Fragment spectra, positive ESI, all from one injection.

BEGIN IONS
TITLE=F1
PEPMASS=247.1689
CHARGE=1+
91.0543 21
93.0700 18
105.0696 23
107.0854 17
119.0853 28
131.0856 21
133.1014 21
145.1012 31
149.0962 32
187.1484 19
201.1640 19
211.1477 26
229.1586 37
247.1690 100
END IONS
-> Losses from the precursor: H2O to 229.1586, 2 H2O to 211.1477, CH2O2 to 201.1640, C2H4O2 to 187.1484. By mass alone: 149.0962 C10H13O+, 145.1012 C11H13+, 133.1014 C10H13+, 131.0856 C10H11+, 119.0853 C9H11+, 107.0854 C8H11+, 105.0696 C8H9+, 93.0700 C7H9+, 91.0543 C7H7+. Commonly read as 91.0543 (benzyl or tropylium), though other structures fit. No confident formula. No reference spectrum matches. RT = 3.7 min

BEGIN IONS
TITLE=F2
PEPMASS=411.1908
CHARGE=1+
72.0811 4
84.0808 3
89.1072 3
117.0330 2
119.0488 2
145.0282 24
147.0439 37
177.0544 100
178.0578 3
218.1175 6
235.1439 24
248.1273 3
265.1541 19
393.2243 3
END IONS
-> Likely COc1cc(C=CC(=O)NCCCCNC(=O)C=Cc2ccc(O)cc2)ccc1O (C23H26N2O5, [M+H]+). RT = 3.7 min.
Peaks: m/z 265.1541 C14H21N2O3+; m/z 235.1439 C13H19N2O2+ from *NCCCCNC(=O)C=Cc1ccc(O)cc1; m/z 218.1175 C13H16NO2+ from *CCCCNC(=O)C=Cc1ccc(O)cc1; m/z 177.0544 C10H9O3+ feruloyl acylium; m/z 147.0439 C9H7O2+ coumaroyl acylium; m/z 145.0282 C9H5O2+; m/z 72.0811 C4H10N+
Possible structures for C23H26N2O5 [M+H]+ (probability): COc1cc(C=CC(=O)NCCCCNC(=O)C=Cc2ccc(O)cc2)ccc1O (0.73); Coumaroyl feruloylputrescine, COc1cc(C=CC(=O)N(CCCCN)C(=O)C=Cc2ccc(O)cc2)ccc1O (0.04); not listed (0.23)

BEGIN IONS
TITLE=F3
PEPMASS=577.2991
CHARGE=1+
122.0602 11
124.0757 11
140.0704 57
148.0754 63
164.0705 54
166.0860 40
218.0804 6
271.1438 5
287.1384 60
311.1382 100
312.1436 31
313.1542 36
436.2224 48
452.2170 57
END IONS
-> Ion formula probably C32H41N4O6+. RT = 3.7 min.
Peaks: m/z 452.2170 C25H30N3O5+; m/z 436.2224 C25H30N3O4+; m/z 313.1542 C18H21N2O3+; m/z 311.1382 C18H19N2O3+; m/z 287.1384 C16H19N2O3+; m/z 271.1438 C16H19N2O2+; m/z 218.0804 C12H12NO3+; m/z 166.0860 C9H12NO2+; m/z 164.0705 C9H10NO2+; m/z 148.0754 C9H10NO+; m/z 140.0704 C7H10NO2+; m/z 124.0757 C7H10NO+; m/z 122.0602 C7H8NO+

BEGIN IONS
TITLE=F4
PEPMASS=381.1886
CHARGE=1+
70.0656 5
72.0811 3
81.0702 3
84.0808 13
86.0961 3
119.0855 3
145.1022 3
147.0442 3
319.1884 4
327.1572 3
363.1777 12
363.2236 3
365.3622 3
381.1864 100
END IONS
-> Losses from the precursor: H2O to 363.1777, 3 H2O to 327.1572. By mass alone: 119.0855 C9H11+, 86.0961 C5H12N+, 84.0808 C5H10N+, 81.0702 C6H9+, 72.0811 C4H10N+, 70.0656 C4H8N+. Commonly read as 86.0961 (leucine or isoleucine immonium), 84.0808 (lysine or pipecolate immonium), 70.0656 (proline immonium), though other structures fit. Ranked ion formulas (unconfirmed): C19H26N4NaO3+ (66% of fragment height). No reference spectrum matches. RT = 3.7 min

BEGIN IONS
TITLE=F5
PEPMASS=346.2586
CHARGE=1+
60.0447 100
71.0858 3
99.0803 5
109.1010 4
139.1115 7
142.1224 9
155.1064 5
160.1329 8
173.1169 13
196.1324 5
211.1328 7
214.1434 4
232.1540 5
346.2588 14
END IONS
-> Ion formula probably C18H36NO5+. A better scan would help confirm this. RT = 3.8 min.
Peaks: m/z 346.2588 precursor; m/z 232.1540 C11H22NO4+; m/z 173.1169 C9H17O3+; m/z 160.1329 C8H18NO2+; m/z 155.1064 C9H15O2+; m/z 142.1224 C8H16NO+; m/z 139.1115 C9H15O+; m/z 109.1010 C8H13+; m/z 99.0803 C6H11O+; m/z 60.0447 C2H6NO+

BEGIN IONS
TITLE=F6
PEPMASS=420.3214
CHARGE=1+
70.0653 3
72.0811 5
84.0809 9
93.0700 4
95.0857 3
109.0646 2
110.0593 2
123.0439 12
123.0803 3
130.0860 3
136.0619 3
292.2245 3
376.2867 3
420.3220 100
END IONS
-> Ion formula probably C24H42N3O3+. A better scan would help confirm this. RT = 3.8 min.
Peaks: m/z 420.3220 precursor; m/z 130.0860 C6H12NO2+; m/z 123.0803 C8H11O+; m/z 123.0439 C7H7O2+; m/z 110.0593 C6H8NO+; m/z 109.0646 C7H9O+; m/z 95.0857 C7H11+; m/z 93.0700 C7H9+; m/z 84.0809 C5H10N+; m/z 72.0811 C4H10N+; m/z 70.0653 C4H8N+

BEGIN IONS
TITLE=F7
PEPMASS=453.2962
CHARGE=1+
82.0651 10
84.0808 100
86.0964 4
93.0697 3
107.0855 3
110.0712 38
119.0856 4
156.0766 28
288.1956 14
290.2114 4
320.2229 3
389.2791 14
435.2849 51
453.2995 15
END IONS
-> Losses from the precursor: H2O to 435.2849. Ranked ion formulas (unconfirmed): C25H37N6O2+ (94% of fragment height). Top candidate: [M+H]+ of C25H36N6O2. If C25H37N6O2+: fragments: 435.2849 C25H35N6O+, 288.1956 C18H26NO2+, 156.0766 C6H10N3O2+, 119.0856 C9H11+, 110.0712 C5H8N3+, 86.0964 C5H12N+, 84.0808 C5H10N+, 82.0651 C5H8N+. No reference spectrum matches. RT = 3.8 min

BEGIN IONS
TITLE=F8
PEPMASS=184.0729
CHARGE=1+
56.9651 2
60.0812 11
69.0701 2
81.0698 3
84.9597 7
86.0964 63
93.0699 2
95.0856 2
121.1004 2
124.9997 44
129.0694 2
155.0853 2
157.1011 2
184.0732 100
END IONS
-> Ion formula C5H15NO4P+; adduct and structure open. RT = 3.8 min.
Peaks: m/z 184.0732 precursor; m/z 124.9997 C2H6O4P+; m/z 86.0964 C5H12N+; m/z 60.0812 C3H10N+
Possible structures for C5H14NO4P [M]+ (probability): Phosphocholine, C[N+](C)(C)CCOP(=O)([O-])O (0.47); not listed (0.53)

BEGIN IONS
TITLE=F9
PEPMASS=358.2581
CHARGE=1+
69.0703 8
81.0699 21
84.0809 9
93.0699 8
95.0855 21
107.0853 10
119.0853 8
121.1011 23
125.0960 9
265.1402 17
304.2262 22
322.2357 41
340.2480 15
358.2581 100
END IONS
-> Ion formula probably C19H36NO5+. RT = 3.8 min.
Peaks: m/z 358.2581 precursor; m/z 340.2480 C19H34NO4+; m/z 304.2262 C19H30NO2+; m/z 125.0960 C8H13O+; m/z 121.1011 C9H13+; m/z 119.0853 C9H11+; m/z 107.0853 C8H11+; m/z 95.0855 C7H11+; m/z 93.0699 C7H9+; m/z 84.0809 C5H10N+; m/z 81.0699 C6H9+; m/z 69.0703 C5H9+

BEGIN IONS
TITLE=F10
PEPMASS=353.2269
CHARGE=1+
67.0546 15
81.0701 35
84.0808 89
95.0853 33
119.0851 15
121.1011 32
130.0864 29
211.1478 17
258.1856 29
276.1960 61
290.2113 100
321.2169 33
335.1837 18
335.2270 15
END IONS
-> By mass alone: 130.0864 C6H12NO2+, 121.1011 C9H13+, 119.0851 C9H11+, 95.0853 C7H11+, 84.0808 C5H10N+, 81.0701 C6H9+, 67.0546 C5H7+. Commonly read as 84.0808 (lysine or pipecolate immonium), though other structures fit. No confident formula. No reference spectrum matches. RT = 3.8 min

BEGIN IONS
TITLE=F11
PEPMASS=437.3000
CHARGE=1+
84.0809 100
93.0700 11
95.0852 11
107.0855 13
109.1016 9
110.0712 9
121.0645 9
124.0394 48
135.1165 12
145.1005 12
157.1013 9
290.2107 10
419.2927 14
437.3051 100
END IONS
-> By mass alone: 157.1013 C12H13+, 145.1005 C11H13+, 135.1165 C10H15+, 124.0394 C6H6NO2+, 121.0645 C8H9O+, 110.0712 C5H8N3+, 109.1016 C8H13+, 107.0855 C8H11+, 95.0852 C7H11+, 93.0700 C7H9+, 84.0809 C5H10N+. Commonly read as 84.0809 (lysine or pipecolate immonium), though other structures fit. No confident formula. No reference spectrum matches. RT = 3.8 min

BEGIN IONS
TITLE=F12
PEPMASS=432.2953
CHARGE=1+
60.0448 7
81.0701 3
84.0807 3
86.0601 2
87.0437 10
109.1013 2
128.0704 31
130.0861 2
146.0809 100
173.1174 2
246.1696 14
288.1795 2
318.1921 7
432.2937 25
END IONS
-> Ion formula probably C22H42NO7+. A better scan would help confirm this. RT = 3.8 min.
Peaks: m/z 432.2937 precursor; m/z 246.1696 C12H24NO4+; m/z 146.0809 C6H12NO3+; m/z 128.0704 C6H10NO2+; m/z 87.0437 C4H7O2+; m/z 60.0448 C2H6NO+

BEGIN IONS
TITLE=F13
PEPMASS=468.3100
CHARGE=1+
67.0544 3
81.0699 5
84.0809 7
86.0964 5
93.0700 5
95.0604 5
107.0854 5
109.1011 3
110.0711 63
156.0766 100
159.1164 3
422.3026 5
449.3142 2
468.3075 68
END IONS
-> Ion formula probably C29H42NO4+. A better scan would help confirm this. RT = 3.8 min

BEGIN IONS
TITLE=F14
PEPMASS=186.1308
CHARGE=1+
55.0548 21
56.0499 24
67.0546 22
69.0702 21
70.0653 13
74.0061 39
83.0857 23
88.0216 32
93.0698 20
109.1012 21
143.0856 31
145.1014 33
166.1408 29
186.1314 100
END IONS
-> Ion formula probably C10H20NS+. RT = 3.8 min.
Peaks: m/z 186.1314 precursor; m/z 109.1012 C8H13+; m/z 93.0698 C7H9+; m/z 88.0216 C3H6NS+; m/z 83.0857 C6H11+; m/z 74.0061 C2H4NS+; m/z 70.0653 C4H8N+; m/z 69.0702 C5H9+; m/z 67.0546 C5H7+; m/z 56.0499 C3H6N+; m/z 55.0548 C4H7+

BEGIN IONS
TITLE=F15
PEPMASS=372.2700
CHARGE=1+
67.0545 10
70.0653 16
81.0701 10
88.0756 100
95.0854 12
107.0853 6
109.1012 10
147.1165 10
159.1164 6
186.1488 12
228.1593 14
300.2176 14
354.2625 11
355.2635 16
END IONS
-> By mass alone: 159.1164 C12H15+, 147.1165 C11H15+, 109.1012 C8H13+, 107.0853 C8H11+, 95.0854 C7H11+, 88.0756 C4H10NO+, 81.0701 C6H9+, 70.0653 C4H8N+, 67.0545 C5H7+. Commonly read as 70.0653 (proline immonium), though other structures fit. No confident formula. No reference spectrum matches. RT = 3.8 min

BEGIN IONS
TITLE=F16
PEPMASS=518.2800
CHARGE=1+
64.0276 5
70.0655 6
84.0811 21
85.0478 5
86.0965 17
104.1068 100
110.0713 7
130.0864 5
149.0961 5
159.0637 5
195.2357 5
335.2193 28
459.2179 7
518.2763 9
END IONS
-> By mass alone: 110.0713 C5H8N3+, 104.1068 C5H14NO+, 86.0965 C5H12N+, 84.0811 C5H10N+, 70.0655 C4H8N+. Commonly read as 104.1068 (choline), 86.0965 (leucine or isoleucine immonium), 84.0811 (lysine or pipecolate immonium), though other structures fit. No confident formula. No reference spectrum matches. RT = 3.8 min

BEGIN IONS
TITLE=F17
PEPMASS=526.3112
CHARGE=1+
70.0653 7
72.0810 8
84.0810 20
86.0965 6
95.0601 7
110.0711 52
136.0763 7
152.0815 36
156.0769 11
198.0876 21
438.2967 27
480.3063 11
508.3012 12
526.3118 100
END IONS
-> Likely formula C26H43N3O8 ([M+H]+, ion C26H44N3O8+). A better scan would help confirm this. RT = 3.8 min.
Peaks: m/z 526.3118 precursor; m/z 508.3012 C26H42N3O7+; m/z 480.3063 C25H42N3O6+; m/z 438.2967 C23H40N3O5+; m/z 198.0876 C8H12N3O3+; m/z 156.0769 C6H10N3O2+; m/z 152.0815 C7H10N3O+; m/z 136.0763 C8H10NO+; m/z 110.0711 C5H8N3+; m/z 95.0601 C5H7N2+; m/z 86.0965 C5H12N+; m/z 84.0810 C5H10N+; m/z 72.0810 C4H10N+; m/z 70.0653 C4H8N+

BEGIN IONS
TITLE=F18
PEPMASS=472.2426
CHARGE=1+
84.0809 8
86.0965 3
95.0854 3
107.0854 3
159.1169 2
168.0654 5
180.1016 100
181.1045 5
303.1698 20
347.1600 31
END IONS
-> Ion formula probably C25H34N3O6+. Another ion of the same compound would help confirm this. RT = 3.8 min.
Peaks: m/z 347.1600 C18H23N2O5+; m/z 303.1698 C17H23N2O3+; m/z 180.1016 C10H14NO2+; m/z 168.0654 C8H10NO3+; m/z 84.0809 C5H10N+

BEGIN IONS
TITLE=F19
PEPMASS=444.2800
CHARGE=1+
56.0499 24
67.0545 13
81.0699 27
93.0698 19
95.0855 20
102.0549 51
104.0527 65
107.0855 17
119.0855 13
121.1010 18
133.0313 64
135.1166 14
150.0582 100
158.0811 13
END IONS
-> By mass alone: 158.0811 C7H12NO3+, 135.1166 C10H15+, 121.1010 C9H13+, 119.0855 C9H11+, 107.0855 C8H11+, 102.0549 C4H8NO2+, 95.0855 C7H11+, 93.0698 C7H9+, 81.0699 C6H9+, 67.0545 C5H7+, 56.0499 C3H6N+. No confident formula. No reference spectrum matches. RT = 3.9 min

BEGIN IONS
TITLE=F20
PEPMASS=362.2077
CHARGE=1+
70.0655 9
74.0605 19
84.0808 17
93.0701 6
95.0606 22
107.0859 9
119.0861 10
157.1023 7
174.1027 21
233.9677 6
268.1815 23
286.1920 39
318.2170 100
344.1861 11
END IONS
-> By mass alone: 107.0859 C8H11+, 95.0606 C5H7N2+, 93.0701 C7H9+, 84.0808 C5H10N+, 74.0605 C3H8NO+, 70.0655 C4H8N+. Commonly read as 84.0808 (lysine or pipecolate immonium), though other structures fit. No confident formula. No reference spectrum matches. RT = 3.9 min

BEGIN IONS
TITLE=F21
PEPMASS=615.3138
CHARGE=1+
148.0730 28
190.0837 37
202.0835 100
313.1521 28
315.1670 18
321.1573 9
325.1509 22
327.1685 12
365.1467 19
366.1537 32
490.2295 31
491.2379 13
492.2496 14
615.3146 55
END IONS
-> Tentatively Urobilinogen, CCC1=C(C)C(Cc2[nH]c(Cc3[nH]c(CC4NC(=O)C(C)=C4CC)c(C)c3CCC(=O)O)c(CCC(=O)O)c2C)NC1=O (C33H44N4O6, [M+Na]+). Likely class: Tetrapyrroles and derivatives. RT = 3.9 min.
Peaks: m/z 615.3146 precursor; m/z 490.2295 C26H33N3NaO5+; m/z 365.1467 C19H22N2NaO4+; m/z 327.1685 C17H24N2NaO3+; m/z 321.1573 C18H22N2NaO2+; m/z 313.1521 C16H22N2NaO3+; m/z 202.0835 C10H13NNaO2+; m/z 190.0837 C9H13NNaO2+; m/z 148.0730 C7H11NNaO+
Possible structures for C33H44N4O6 [M+Na]+ (probability): Urobilinogen, CCC1=C(C)C(Cc2[nH]c(Cc3[nH]c(CC4NC(=O)C(C)=C4CC)c(C)c3CCC(=O)O)c(CCC(=O)O)c2C)NC1=O (0.64); CCC1=C(C)C(Cc2[nH]c(Cc3[nH]c(CC4NC(=O)C(CC)=C4C)c(C)c3CCC(=O)O)c(CCC(=O)O)c2C)NC1=O (0.04); not listed (0.32)

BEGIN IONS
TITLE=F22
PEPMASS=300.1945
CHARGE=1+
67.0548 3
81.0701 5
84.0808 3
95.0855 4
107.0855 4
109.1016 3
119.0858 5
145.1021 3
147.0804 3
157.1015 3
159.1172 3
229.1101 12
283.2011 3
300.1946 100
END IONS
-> Ion formula probably C19H26NO2+. RT = 3.9 min.
Peaks: m/z 300.1946 precursor; m/z 229.1101 C14H15NO2+•; m/z 159.1172 C12H15+; m/z 157.1015 C12H13+; m/z 147.0804 C10H11O+; m/z 119.0858 C9H11+; m/z 109.1016 C8H13+; m/z 107.0855 C8H11+; m/z 95.0855 C7H11+; m/z 84.0808 C5H10N+; m/z 81.0701 C6H9+; m/z 67.0548 C5H7+

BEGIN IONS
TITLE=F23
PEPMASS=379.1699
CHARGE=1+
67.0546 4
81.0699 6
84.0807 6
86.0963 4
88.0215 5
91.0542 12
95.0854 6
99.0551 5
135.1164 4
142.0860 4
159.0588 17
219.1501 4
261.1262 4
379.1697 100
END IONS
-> By mass alone: 142.0860 C7H12NO2+, 135.1164 C10H15+, 99.0551 C4H7N2O+, 95.0854 C7H11+, 91.0542 C7H7+, 86.0963 C5H12N+, 84.0807 C5H10N+, 81.0699 C6H9+, 67.0546 C5H7+. Commonly read as 91.0542 (benzyl or tropylium), 86.0963 (leucine or isoleucine immonium), 84.0807 (lysine or pipecolate immonium), though other structures fit. No confident formula. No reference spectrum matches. RT = 3.9 min

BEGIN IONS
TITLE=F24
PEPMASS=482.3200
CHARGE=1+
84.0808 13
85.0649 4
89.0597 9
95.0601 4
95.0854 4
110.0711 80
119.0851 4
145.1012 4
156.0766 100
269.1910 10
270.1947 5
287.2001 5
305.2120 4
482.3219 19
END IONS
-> By mass alone: 156.0766 C6H10N3O2+, 110.0711 C5H8N3+, 89.0597 C4H9O2+, 84.0808 C5H10N+. Commonly read as 110.0711 (histidine immonium), though other structures fit. No confident formula. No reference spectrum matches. RT = 3.9 min

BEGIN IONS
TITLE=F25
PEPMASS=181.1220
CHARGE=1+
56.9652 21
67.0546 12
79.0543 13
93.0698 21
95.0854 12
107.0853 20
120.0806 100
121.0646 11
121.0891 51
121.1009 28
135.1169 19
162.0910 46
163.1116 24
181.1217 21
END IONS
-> Losses from the precursor: H2O to 163.1116, CH2O2 to 135.1169, C2H4O2 to 121.1009. By mass alone: 163.1116 C11H15O+, 135.1169 C10H15+, 121.1009 C9H13+, 121.0646 C8H9O+, 120.0806 C8H10N+, 107.0853 C8H11+, 95.0854 C7H11+, 93.0698 C7H9+, 79.0543 C6H7+, 67.0546 C5H7+. Commonly read as 120.0806 (phenylalanine immonium), though other structures fit. No confident formula. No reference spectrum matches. RT = 3.9 min

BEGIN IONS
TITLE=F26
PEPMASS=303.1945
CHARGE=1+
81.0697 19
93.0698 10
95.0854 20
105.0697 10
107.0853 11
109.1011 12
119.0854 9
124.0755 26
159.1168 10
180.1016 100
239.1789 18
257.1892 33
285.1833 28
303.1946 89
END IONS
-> Ion formula C19H27O3+; adduct and structure open. A better scan would help confirm this. RT = 3.9 min

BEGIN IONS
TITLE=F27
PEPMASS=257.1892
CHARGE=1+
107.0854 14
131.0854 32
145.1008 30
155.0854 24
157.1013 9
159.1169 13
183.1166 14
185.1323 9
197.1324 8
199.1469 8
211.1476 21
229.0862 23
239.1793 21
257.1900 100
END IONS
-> Losses from the precursor: H2O to 239.1793, C2H6O to 211.1476. By mass alone: 159.1169 C12H15+, 157.1013 C12H13+, 155.0854 C12H11+, 145.1008 C11H13+, 131.0854 C10H11+, 107.0854 C8H11+. No confident formula. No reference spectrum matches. RT = 3.9 min

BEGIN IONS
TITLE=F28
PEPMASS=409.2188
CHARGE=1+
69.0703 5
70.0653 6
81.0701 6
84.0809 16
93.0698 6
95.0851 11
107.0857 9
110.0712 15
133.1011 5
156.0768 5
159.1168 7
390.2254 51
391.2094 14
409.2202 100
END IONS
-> Losses from the precursor: H2O to 391.2094. By mass alone: 159.1168 C12H15+, 156.0768 C6H10N3O2+, 133.1011 C10H13+, 110.0712 C5H8N3+, 107.0857 C8H11+, 95.0851 C7H11+, 93.0698 C7H9+, 84.0809 C5H10N+, 81.0701 C6H9+, 70.0653 C4H8N+, 69.0703 C5H9+. Commonly read as 110.0712 (histidine immonium), 84.0809 (lysine or pipecolate immonium), though other structures fit. No confident formula. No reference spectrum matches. RT = 3.9 min

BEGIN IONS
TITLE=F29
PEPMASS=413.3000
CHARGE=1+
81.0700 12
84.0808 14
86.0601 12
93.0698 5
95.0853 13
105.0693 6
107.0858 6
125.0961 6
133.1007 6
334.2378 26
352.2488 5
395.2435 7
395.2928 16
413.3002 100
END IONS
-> Ion formula probably C22H41N2O5+. A better scan would help confirm this. RT = 3.9 min.
Peaks: m/z 413.3002 precursor; m/z 352.2488 C20H34NO4+; m/z 334.2378 C20H32NO3+; m/z 133.1007 C10H13+; m/z 125.0961 C8H13O+; m/z 107.0858 C8H11+; m/z 105.0693 C8H9+; m/z 95.0853 C7H11+; m/z 93.0698 C7H9+; m/z 86.0601 C4H8NO+; m/z 84.0808 C5H10N+; m/z 81.0700 C6H9+

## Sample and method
Source: Mus musculus
MS platform: Q Exactive
Time: post stress
Extract: methanol-water (1:1)
Treatment: BBS (control)
Strain: C57BL/6N
Sleep: sleep deprivation
Method: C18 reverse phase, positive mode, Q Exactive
Material: stool
Latitude and longitude as deposited: 42.06 N, 87.67 W
Dataset: ONR Primary - Stool
